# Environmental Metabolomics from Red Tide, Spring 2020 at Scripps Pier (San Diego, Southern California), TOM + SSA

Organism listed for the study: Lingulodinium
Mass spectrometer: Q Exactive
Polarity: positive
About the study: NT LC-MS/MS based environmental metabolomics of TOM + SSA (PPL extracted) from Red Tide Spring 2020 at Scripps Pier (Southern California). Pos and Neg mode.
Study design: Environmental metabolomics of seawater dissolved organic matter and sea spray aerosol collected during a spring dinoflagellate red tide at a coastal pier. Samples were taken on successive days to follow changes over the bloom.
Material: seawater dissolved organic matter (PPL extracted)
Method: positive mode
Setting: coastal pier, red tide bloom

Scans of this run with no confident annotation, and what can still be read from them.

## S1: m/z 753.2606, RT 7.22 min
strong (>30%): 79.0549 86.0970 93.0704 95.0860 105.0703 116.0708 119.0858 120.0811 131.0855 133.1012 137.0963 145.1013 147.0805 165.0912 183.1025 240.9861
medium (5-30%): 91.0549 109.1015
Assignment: Low-mass fragments fit 145.1013 C11H13+, 137.0963 C9H13O+, 133.1012 C10H13+, 131.0855 C10H11+, 119.0858 C9H11+, 116.0708 C5H10NO2+, 109.1015 C8H13+, 105.0703 C8H9+, 95.0860 C7H11+, 93.0704 C7H9+, 86.0970 C5H12N+.

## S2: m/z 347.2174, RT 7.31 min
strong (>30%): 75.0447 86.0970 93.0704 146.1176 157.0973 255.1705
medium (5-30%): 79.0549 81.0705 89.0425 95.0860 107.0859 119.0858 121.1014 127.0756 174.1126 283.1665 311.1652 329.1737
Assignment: Best ion formula, uncertain: C16H31N2O6+. (p = 0.58).
Fragment ions: 283.1665 C14H23N2O4+; 255.1705 C13H23N2O3+; 174.1126 C8H16NO3+; 157.0973 C7H13N2O2+; 146.1176 C7H16NO2+; 127.0756 C7H11O2+; 121.1014 C9H13+; 119.0858 C9H11+; 107.0859 C8H11+; 95.0860 C7H11+; 93.0704 C7H9+; 86.0970 C5H12N+; 81.0705 C6H9+; 79.0549 C6H7+; 75.0447 C3H7O2+

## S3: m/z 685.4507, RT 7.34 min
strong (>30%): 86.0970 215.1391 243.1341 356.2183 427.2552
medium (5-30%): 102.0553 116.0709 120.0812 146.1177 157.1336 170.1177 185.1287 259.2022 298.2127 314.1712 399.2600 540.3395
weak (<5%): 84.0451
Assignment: Candidate ion formulas, none certain: C33H61N6O9+ (score 0.10, explains 97%). Low-mass fragments fit 170.1177 C9H16NO2+, 157.1336 C8H17N2O+, 146.1177 C7H16NO2+, 116.0709 C5H10NO2+, 102.0553 C4H8NO2+, 86.0970 C5H12N+.

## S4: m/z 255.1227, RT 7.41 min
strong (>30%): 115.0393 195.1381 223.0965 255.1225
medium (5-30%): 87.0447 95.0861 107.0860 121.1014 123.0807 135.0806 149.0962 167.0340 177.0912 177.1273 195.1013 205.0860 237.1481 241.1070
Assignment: Ion C13H19O5+, likely [M+H]+ of C13H18O5; structure open. (p = 0.87).
Fragment ions: 255.1225 C13H19O5+ (precursor); 241.1070 C12H17O5+; 223.0965 C12H15O4+; 205.0860 C12H13O3+; 195.1013 C11H15O3+; 177.1273 C12H17O+; 177.0912 C11H13O2+; 167.0340 C8H7O4+; 149.0962 C10H13O+; 135.0806 C9H11O+; 123.0807 C8H11O+; 121.1014 C9H13+; 115.0393 C5H7O3+; 107.0860 C8H11+; 95.0861 C7H11+; 87.0447 C4H7O2+

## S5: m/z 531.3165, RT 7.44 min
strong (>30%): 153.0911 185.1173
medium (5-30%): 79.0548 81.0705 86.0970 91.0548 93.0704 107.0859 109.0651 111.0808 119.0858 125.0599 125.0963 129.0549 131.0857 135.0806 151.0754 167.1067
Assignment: Low-mass fragments fit 135.0806 C9H11O+, 131.0857 C10H11+, 129.0549 C6H9O3+, 125.0963 C8H13O+, 125.0599 C7H9O2+, 119.0858 C9H11+, 111.0808 C7H11O+, 109.0651 C7H9O+, 107.0859 C8H11+, 93.0704 C7H9+, 91.0548 C7H7+, 86.0970 C5H12N+, 81.0705 C6H9+, 79.0548 C6H7+.

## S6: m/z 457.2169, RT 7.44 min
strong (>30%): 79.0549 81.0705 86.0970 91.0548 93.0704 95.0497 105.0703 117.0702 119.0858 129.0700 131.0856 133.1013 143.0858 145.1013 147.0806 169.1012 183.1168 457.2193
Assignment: Low-mass fragments fit 169.1012 C13H13+, 145.1013 C11H13+, 143.0858 C11H11+, 133.1013 C10H13+, 131.0856 C10H11+, 129.0700 C10H9+, 119.0858 C9H11+, 117.0702 C9H9+, 105.0703 C8H9+, 95.0497 C6H7O+, 93.0704 C7H9+, 91.0548 C7H7+, 86.0970 C5H12N+.

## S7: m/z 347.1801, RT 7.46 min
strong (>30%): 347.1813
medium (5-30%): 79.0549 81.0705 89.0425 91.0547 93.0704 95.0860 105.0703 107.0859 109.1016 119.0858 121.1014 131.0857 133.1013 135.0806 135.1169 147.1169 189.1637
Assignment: Low-mass fragments fit 147.1169 C11H15+, 135.1169 C10H15+, 135.0806 C9H11O+, 133.1013 C10H13+, 131.0857 C10H11+, 121.1014 C9H13+, 119.0858 C9H11+, 109.1016 C8H13+, 107.0859 C8H11+, 105.0703 C8H9+, 95.0860 C7H11+, 93.0704 C7H9+, 91.0547 C7H7+, 81.0705 C6H9+.

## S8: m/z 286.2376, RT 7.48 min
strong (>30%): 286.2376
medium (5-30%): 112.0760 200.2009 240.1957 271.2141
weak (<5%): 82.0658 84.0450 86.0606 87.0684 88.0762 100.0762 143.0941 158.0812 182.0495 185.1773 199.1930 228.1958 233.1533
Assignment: Best ion formula, uncertain: C16H32NO3+. (p = 0.75).
Fragment ions: 286.2376 C16H32NO3+ (precursor); 240.1957 C14H26NO2+; 228.1958 C13H26NO2+; 200.2009 C12H26NO+; 158.0812 C7H12NO3+; 112.0760 C6H10NO+; 100.0762 C5H10NO+; 88.0762 C4H10NO+; 86.0606 C4H8NO+; 84.0450 C4H6NO+; 82.0658 C5H8N+

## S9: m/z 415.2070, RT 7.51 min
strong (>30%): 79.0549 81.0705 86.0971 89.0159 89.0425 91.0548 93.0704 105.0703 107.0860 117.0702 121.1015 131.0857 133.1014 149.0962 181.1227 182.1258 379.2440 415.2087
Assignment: Candidate ion formulas, none certain: C19H31N2O8+ (score 0.31, explains 71%). Low-mass fragments fit 149.0962 C10H13O+, 133.1014 C10H13+, 131.0857 C10H11+, 121.1015 C9H13+, 117.0702 C9H9+, 107.0860 C8H11+, 105.0703 C8H9+, 93.0704 C7H9+, 91.0548 C7H7+, 86.0971 C5H12N+.

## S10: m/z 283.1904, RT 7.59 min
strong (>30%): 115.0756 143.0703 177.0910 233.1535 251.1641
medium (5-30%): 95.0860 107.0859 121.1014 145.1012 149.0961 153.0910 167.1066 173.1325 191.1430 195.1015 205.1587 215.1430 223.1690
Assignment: Ion formula C16H27O4+; adduct and structure open. (p = 0.94).
Fragment ions: 251.1641 C15H23O3+; 233.1535 C15H21O2+; 223.1690 C14H23O2+; 215.1430 C15H19O+; 205.1587 C14H21O+; 195.1015 C11H15O3+; 191.1430 C13H19O+; 173.1325 C13H17+; 167.1066 C10H15O2+; 153.0910 C9H13O2+; 149.0961 C10H13O+; 145.1012 C11H13+; 143.0703 C7H11O3+; 121.1014 C9H13+; 115.0756 C6H11O2+; 107.0859 C8H11+; 95.0860 C7H11+

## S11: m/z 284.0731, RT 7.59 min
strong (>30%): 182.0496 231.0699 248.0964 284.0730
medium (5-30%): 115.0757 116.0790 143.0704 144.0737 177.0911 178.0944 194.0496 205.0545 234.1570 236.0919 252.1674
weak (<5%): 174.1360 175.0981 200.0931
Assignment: Ion C11H15ClN5S+, likely [M+H]+ of C11H14ClN5S; structure open. (p = 0.73).
Fragment ions: 284.0730 C11H15ClN5S+ (precursor); 248.0964 C11H14N5S+; 205.0545 C9H9N4S+; 200.0931 C10H10N5+; 194.0496 C7H8N5S+; 182.0496 C6H8N5S+; 175.0981 C9H11N4+

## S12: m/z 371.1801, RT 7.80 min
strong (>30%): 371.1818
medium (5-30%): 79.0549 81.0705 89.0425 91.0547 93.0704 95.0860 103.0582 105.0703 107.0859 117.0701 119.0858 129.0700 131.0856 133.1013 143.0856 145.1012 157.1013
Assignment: Candidate ion formulas, none certain: C29H23+ (score 0.17, explains 85%). Low-mass fragments fit 157.1013 C12H13+, 145.1012 C11H13+, 143.0856 C11H11+, 133.1013 C10H13+, 131.0856 C10H11+, 129.0700 C10H9+, 119.0858 C9H11+, 117.0701 C9H9+, 107.0859 C8H11+, 105.0703 C8H9+, 95.0860 C7H11+, 93.0704 C7H9+, 91.0547 C7H7+, 81.0705 C6H9+.

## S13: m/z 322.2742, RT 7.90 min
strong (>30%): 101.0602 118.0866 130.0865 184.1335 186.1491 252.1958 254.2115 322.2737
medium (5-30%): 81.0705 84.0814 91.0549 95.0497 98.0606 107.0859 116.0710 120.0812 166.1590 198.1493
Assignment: Ion C20H36NO2+, likely [M+H]+ of C20H35NO2; structure open. (p = 0.88).
Fragment ions: 322.2737 C20H36NO2+ (precursor); 254.2115 C15H28NO2+; 252.1958 C15H26NO2+; 198.1493 C11H20NO2+; 186.1491 C10H20NO2+; 184.1335 C10H18NO2+; 166.1590 C11H20N+; 130.0865 C6H12NO2+; 118.0866 C5H12NO2+; 116.0710 C5H10NO2+; 107.0859 C8H11+; 101.0602 C5H9O2+; 98.0606 C5H8NO+; 95.0497 C6H7O+; 91.0549 C7H7+; 84.0814 C5H10N+; 81.0705 C6H9+

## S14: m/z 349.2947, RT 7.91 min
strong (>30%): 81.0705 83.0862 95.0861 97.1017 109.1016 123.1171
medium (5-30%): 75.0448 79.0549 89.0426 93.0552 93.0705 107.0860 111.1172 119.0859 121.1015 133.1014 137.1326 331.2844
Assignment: Mass differences fit H2O to 331.2844. Low-mass fragments fit 137.1326 C10H17+, 133.1014 C10H13+, 123.1171 C9H15+, 121.1015 C9H13+, 119.0859 C9H11+, 111.1172 C8H15+, 109.1016 C8H13+, 107.0860 C8H11+, 97.1017 C7H13+, 95.0861 C7H11+, 93.0705 C7H9+, 93.0552 C3H9O3+.

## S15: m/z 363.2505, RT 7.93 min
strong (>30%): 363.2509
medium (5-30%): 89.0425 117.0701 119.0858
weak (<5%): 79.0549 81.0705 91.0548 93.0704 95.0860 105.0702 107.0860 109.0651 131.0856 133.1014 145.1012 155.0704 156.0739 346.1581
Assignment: Low-mass fragments fit 155.0704 C8H11O3+, 145.1012 C11H13+, 133.1014 C10H13+, 131.0856 C10H11+, 119.0858 C9H11+, 117.0701 C9H9+, 109.0651 C7H9O+, 107.0860 C8H11+, 105.0702 C8H9+, 95.0860 C7H11+, 93.0704 C7H9+, 91.0548 C7H7+, 81.0705 C6H9+.
